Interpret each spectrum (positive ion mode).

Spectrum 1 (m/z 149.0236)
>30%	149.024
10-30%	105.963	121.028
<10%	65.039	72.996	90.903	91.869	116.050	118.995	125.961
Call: The ion is C8H5O3+. Observed at 0.0 min.

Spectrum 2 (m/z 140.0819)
>30%	81.045 [C4H5N2+]	122.071 [C6H8N3+]	140.082 [C6H10N3O+ (precursor)]
10-30%	74.097
<10%	82.049	114.089	116.972	121.040	123.075
Call: [M+H]+ of C6H9N3O, probably 4-Amino-5-hydroxymethyl-2-methylpyrimidine, Cc1ncc(CO)c(=N)[nH]1. Likely class: Diazines. Observed at 0.3 min.
Chance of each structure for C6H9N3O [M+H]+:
4-Amino-5-hydroxymethyl-2-methylpyrimidine, Cc1ncc(CO)c(=N)[nH]1: 0.78
none of these: 0.22

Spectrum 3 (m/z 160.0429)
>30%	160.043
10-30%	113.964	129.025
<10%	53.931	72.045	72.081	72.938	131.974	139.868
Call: Low-mass fragments fit 72.081 C4H10N+, 72.045 C3H6NO+. Observed at 0.4 min.

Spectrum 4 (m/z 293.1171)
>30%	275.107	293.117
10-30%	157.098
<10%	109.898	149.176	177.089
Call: Precursor loses H2O to 275.107. Ranked ion formulas (unconfirmed): C19H17O3+, score 0.92. Top candidate: [M+H]+ of C19H16O3. Observed at 0.4 min.

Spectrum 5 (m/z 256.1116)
>30%	122.071 [C6H8N3+]	123.079 [C6H9N3+•]	154.043 [C6H8N3S+]	256.112 [C11H18N3O2S+ (precursor)]
<10%	59.041	68.942	84.960	96.068
Call: Ion C11H18N3O2S+, likely [M+H]+ of C11H17N3O2S; structure open. Observed at 0.4 min.

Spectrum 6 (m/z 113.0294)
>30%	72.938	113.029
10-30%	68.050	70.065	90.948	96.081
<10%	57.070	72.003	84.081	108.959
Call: Low-mass fragments fit 68.050 C4H6N+. Observed at 0.5 min.

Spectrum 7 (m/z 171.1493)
>30%	72.045 [C3H6NO+]	89.071 [C3H9N2O+]	171.150 [C9H19N2O+ (precursor)]
10-30%	83.086 [C6H11+]
<10%	51.049	54.019	58.066 [C3H8N+]	88.076 [C4H10NO+]	91.869	148.978
Call: Ion C9H19N2O+, likely [M+H]+ of C9H18N2O; structure open. Observed at 0.6 min.
Chance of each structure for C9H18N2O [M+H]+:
3-Cyclohexyl-1,1-dimethylurea, CN(C)C(=O)NC1CCCCC1: 0.14
none of these: 0.86

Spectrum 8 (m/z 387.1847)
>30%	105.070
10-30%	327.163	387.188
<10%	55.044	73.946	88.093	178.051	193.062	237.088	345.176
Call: Precursor loses C2H4O2 to 327.163. Low-mass fragments fit 105.070 C8H9+. Observed at 1.0 min.

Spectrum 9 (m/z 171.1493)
>30%	72.045 [C3H6NO+]	89.071 [C3H9N2O+]	171.150 [C9H19N2O+ (precursor)]
10-30%	83.086 [C6H11+]	144.081
<10%	61.957	88.076 [C4H10NO+]	89.926	108.897	148.977
Call: Ion C9H19N2O+, likely [M+H]+ of C9H18N2O; structure open. Observed at 1.1 min.
Chance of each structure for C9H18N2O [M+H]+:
3-Cyclohexyl-1,1-dimethylurea, CN(C)C(=O)NC1CCCCC1: 0.14
none of these: 0.86

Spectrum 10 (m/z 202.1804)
>30%	102.091 [C5H12NO+]	202.180 [C11H24NO2+ (precursor)]
10-30%	62.061 [C2H8NO+]
<10%	71.978	82.945	103.082	116.934	118.015	191.788
Call: [M+H]+ of C11H23NO2, probably 4-Hydroxy-1-(2-hydroxyethyl)-2,2,6,6-tetramethylpiperidine, CC1(C)CC(O)CC(C)(C)N1CCO. Observed at 1.2 min.
Chance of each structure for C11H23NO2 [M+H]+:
4-Hydroxy-1-(2-hydroxyethyl)-2,2,6,6-tetramethylpiperidine, CC1(C)CC(O)CC(C)(C)N1CCO: 0.82
none of these: 0.18

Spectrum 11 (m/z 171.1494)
>30%	72.045 [C3H6NO+]	89.071 [C3H9N2O+]	171.149 [C9H19N2O+ (precursor)]
10-30%	83.086 [C6H11+]	144.081
<10%	54.044	58.066 [C3H8N+]	88.076 [C4H10NO+]	109.959
Call: Ion C9H19N2O+, likely [M+H]+ of C9H18N2O; structure open. Observed at 1.6 min.
Chance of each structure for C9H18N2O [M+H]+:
3-Cyclohexyl-1,1-dimethylurea, CN(C)C(=O)NC1CCCCC1: 0.13
none of these: 0.87

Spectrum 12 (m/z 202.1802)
>30%	102.092 [C5H12NO+]	202.180 [C11H24NO2+ (precursor)]
10-30%	62.061 [C2H8NO+]
<10%	82.945	84.106
Call: [M+H]+ of C11H23NO2, probably 4-Hydroxy-1-(2-hydroxyethyl)-2,2,6,6-tetramethylpiperidine, CC1(C)CC(O)CC(C)(C)N1CCO. Observed at 1.7 min.
Chance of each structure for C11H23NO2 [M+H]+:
4-Hydroxy-1-(2-hydroxyethyl)-2,2,6,6-tetramethylpiperidine, CC1(C)CC(O)CC(C)(C)N1CCO: 0.81
1-(methoxymethyl)-2,2,6,6-tetramethylpiperidin-4-ol, COCN1C(C)(C)CC(O)CC1(C)C: 0.04
none of these: 0.15

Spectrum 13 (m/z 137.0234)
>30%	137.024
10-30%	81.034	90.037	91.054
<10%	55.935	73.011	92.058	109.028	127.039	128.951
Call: The ion is C7H5O3+. Observed at 2.3 min.

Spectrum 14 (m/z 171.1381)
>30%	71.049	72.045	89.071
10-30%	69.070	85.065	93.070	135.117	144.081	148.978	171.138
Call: The ion is C10H19O2+. Observed at 2.4 min.

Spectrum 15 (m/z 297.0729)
>30%	173.071 [C10H9N2O+]	207.059 [C10H11N2OS+]	297.073 [C13H17N2O2S2+ (precursor)]
10-30%	80.948	89.060	103.039	161.072 [C9H9N2O+]	190.032 [C10H8NOS+]	263.086 [C13H15N2O2S+]
<10%	232.928
Call: Tentative composition C13H17N2O2S2+. Observed at 2.4 min.
Chance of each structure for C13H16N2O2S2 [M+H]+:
OCC1CSC(C2CSC(c3ccccc3O)=N2)N1: 0.26
none of these: 0.74

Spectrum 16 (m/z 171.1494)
>30%	72.045 [C3H6NO+]	89.071 [C3H9N2O+]	144.081	171.150 [C9H19N2O+ (precursor)]
10-30%	71.050 [C4H7O+]	83.086 [C6H11+]	148.977
<10%	58.066 [C3H8N+]	107.086 [C8H11+]	109.102 [C8H13+]
Call: [M+H]+ of C9H18N2O; a weak lead is 3-Cyclohexyl-1,1-dimethylurea, CN(C)C(=O)NC1CCCCC1 or something close to it. Observed at 2.6 min.
Chance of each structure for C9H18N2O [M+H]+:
3-Cyclohexyl-1,1-dimethylurea, CN(C)C(=O)NC1CCCCC1: 0.30
none of these: 0.70

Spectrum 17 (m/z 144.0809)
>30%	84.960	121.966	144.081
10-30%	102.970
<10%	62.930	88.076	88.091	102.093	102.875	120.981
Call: Tentative composition C10H10N+. Some main peaks are unassigned, so the spectrum may be mixed. Observed at 2.7 min.

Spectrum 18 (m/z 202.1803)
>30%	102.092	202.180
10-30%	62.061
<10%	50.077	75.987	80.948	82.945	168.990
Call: Low-mass fragments fit 102.092 C5H12NO+, 62.061 C2H8NO+. Ranked ion formulas (unconfirmed): C11H24NO2+, score 0.29. Observed at 2.8 min.

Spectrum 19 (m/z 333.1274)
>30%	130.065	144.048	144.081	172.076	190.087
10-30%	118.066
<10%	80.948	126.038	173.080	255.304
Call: Ranked ion formulas (unconfirmed): C17H21N2O3S+, score 0.62. Top candidate: [M+H]+ of C17H20N2O3S. Assuming C17H21N2O3S+: fragments: 190.087 C11H12NO2+, 172.076 C11H10NO+, 144.081 C10H10N+, 144.048 C6H10NOS+, 130.065 C9H8N+, 126.038 C6H8NS+, 118.066 C8H8N+. Observed at 3.0 min.

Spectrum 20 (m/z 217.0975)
>30%	123.055 [C6H7N2O+]	217.098 [C12H13N2O2+ (precursor)]
10-30%	80.948	90.977	213.008
<10%	82.065 [C5H8N+]	85.040 [C3H5N2O+]	91.896	148.827
Call: Ion C12H13N2O2+, likely [M+H]+ of C12H12N2O2; structure open. Observed at 3.1 min.
Chance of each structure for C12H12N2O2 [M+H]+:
Cc1cc(C(=O)Oc2ccccc2)nn1C (in silico): 0.15
none of these: 0.85

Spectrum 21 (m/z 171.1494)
>30%	72.045 [C3H6NO+]	89.071 [C3H9N2O+]	171.149 [C9H19N2O+ (precursor)]
10-30%	83.086 [C6H11+]	144.081
<10%	55.055 [C4H7+]	67.018 [C4H3O+]	79.103	148.113	148.977
Call: Ion C9H19N2O+, likely [M+H]+ of C9H18N2O; structure open. Observed at 3.1 min.
Chance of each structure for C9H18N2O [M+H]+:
3-Cyclohexyl-1,1-dimethylurea, CN(C)C(=O)NC1CCCCC1: 0.14
none of these: 0.86

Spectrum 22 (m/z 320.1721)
>30%	136.062 [C5H6N5+]	148.062 [C6H6N5+]	204.125 [C10H14N5+]
10-30%	80.948	320.172 [C15H22N5O3+ (precursor)]
<10%	73.029 [C3H5O2+]	80.113	82.945	139.091	205.128
Call: Ion C15H22N5O3+, likely [M+H]+ of C15H21N5O3; structure open. Observed at 3.2 min.
Chance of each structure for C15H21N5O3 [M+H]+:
CC(C)=CCNc1ncnc2c1ncn2C1CC(O)C(CO)O1: 0.30
5  -Deoxy-deoxyzeatin riboside, CC(C)=CCNc1ncnc2c1ncn2C1OC(C)C(O)C1O: 0.04
none of these: 0.66

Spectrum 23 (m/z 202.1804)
>30%	102.092 [C5H12NO+]	202.181 [C11H24NO2+ (precursor)]
10-30%	62.061 [C2H8NO+]
<10%	75.984	80.948	91.869	186.932
Call: [M+H]+ of C11H23NO2, probably 4-Hydroxy-1-(2-hydroxyethyl)-2,2,6,6-tetramethylpiperidine, CC1(C)CC(O)CC(C)(C)N1CCO. Observed at 3.4 min.
Chance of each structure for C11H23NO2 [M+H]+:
4-Hydroxy-1-(2-hydroxyethyl)-2,2,6,6-tetramethylpiperidine, CC1(C)CC(O)CC(C)(C)N1CCO: 0.82
none of these: 0.18

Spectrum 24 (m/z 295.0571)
>30%	73.011 [C3H5S+]	190.032 [C10H8NOS+]	205.043 [C10H9N2OS+]	295.058 [C13H15N2O2S2+ (precursor)]
10-30%	178.033 [C9H8NOS+]	206.028 [C10H8NO2S+]
<10%	80.948	96.922	161.071 [C9H9N2O+]	206.047
Call: Tentative composition C13H15N2O2S2+. Observed at 3.6 min.

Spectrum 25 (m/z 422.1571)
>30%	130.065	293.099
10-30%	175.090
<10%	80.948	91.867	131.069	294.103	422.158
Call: Ranked ion formulas (unconfirmed): C20H28N3O3S2+, score 0.72. Top candidate: [M+H]+ of C20H27N3O3S2. Assuming C20H28N3O3S2+: assigned ions: 175.090 C7H15N2OS+, 130.065 C9H8N+. Observed at 3.7 min.

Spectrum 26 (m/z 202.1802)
>30%	102.092 [C5H12NO+]	202.180 [C11H24NO2+ (precursor)]
10-30%	62.061 [C2H8NO+]
<10%	63.008	80.948	82.945	138.934
Call: [M+H]+ of C11H23NO2; a weak lead is 4-Hydroxy-1-(2-hydroxyethyl)-2,2,6,6-tetramethylpiperidine, CC1(C)CC(O)CC(C)(C)N1CCO or something close to it. Observed at 3.9 min.
Chance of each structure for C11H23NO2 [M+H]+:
4-Hydroxy-1-(2-hydroxyethyl)-2,2,6,6-tetramethylpiperidine, CC1(C)CC(O)CC(C)(C)N1CCO: 0.38
1-(2-hydroxyethyl)-2,2,5,6-tetramethylpiperidin-4-ol, CC1C(O)CC(C)(C)N(CCO)C1C: 0.04
1-(2-hydroxyethyl)-2,2,5,5-tetramethylpiperidin-4-ol, CC1(C)CN(CCO)C(C)(C)CC1O: 0.04
none of these: 0.54

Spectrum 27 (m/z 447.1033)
>30%	137.024 [C7H5O3+]	206.045 [C10H8NO4+]
10-30%	91.868	106.050 [C3H8NO3+]	178.050 [C9H8NO3+]	196.060 [C9H10NO4+]	224.056 [C10H10NO5+]
<10%	138.027	242.066 [C10H12NO6+]	247.073 [C12H11N2O4+]
Call: Tentative composition C20H19N2O10+. Observed at 4.0 min.

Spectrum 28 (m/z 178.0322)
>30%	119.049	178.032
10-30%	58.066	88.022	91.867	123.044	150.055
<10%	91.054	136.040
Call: Tentative composition C9H8NOS+. Possibly formed in the source. Observed at 4.1 min.

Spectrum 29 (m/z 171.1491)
>30%	72.045 [C3H6NO+]	89.071 [C3H9N2O+]	144.081	171.149 [C9H19N2O+ (precursor)]
10-30%	83.086 [C6H11+]
<10%	55.055 [C4H7+]	58.066 [C3H8N+]	88.953	142.080
Call: Ion C9H19N2O+, likely [M+H]+ of C9H18N2O; structure open. Observed at 4.2 min.
Chance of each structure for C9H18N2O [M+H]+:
3-Cyclohexyl-1,1-dimethylurea, CN(C)C(=O)NC1CCCCC1: 0.14
none of these: 0.86

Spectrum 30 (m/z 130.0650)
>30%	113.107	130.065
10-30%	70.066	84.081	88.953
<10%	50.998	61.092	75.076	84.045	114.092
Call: Tentative composition C9H8N+. This spectrum alone may not be enough to confirm it. Observed at 4.2 min.

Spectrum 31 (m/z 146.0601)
>30%	118.065 [C8H8N+]	146.060 [C9H8NO+ (precursor)]
10-30%	123.965
<10%	64.928	91.054 [C7H7+]	119.069	121.966
Call: Tentative composition C9H8NO+. This spectrum alone may not be enough to confirm it. Observed at 4.2 min.

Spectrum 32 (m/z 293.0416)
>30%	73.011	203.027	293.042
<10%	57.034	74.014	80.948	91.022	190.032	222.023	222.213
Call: Ranked ion formulas (unconfirmed): C13H13N2O2S2+, score 0.86. Top candidate: [M+H]+ of C13H12N2O2S2. Assuming C13H13N2O2S2+: main product ions: 203.027 C10H7N2OS+, 190.032 C10H8NOS+, 91.022 C3H7OS+, 73.011 C3H5S+, 57.034 C3H5O+. Observed at 4.3 min.

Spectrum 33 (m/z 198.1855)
>30%	158.155 [C9H20NO+]	198.186 [C12H24NO+ (precursor)]
10-30%	80.948
<10%	73.951	74.097 [C4H12N+]	74.931	77.905	91.867	103.005	133.969
Call: Ion C12H24NO+, likely [M+H]+ of C12H23NO; structure open. Observed at 4.6 min.

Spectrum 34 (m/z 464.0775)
>30%	166.069 [C9H12NS+]	291.026 [C13H11N2O2S2+]
10-30%	80.948	203.028 [C10H7N2OS+]	261.016	292.029	329.042 [C16H13N2O2S2+]	446.065 [C20H20N3O3S3+]
<10%	345.021	413.509
Call: Ion C20H22N3O4S3+, likely [M+H]+ of C20H21N3O4S3; structure open. Observed at 4.6 min.
Chance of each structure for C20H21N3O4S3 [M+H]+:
CC(C1=NC(C)(C(=O)O)CS1)C(O)C1CSC(c2csc(-c3ccccc3O)n2)=N1 (in silico): 0.15
none of these: 0.85

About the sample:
Mass spectrometer: Q Exactive
Preparation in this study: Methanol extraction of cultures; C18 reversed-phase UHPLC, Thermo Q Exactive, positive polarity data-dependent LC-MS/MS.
Run details: treatment: iron added; run type: standard
Project: Cheese culture extracts 20190516
MassIVE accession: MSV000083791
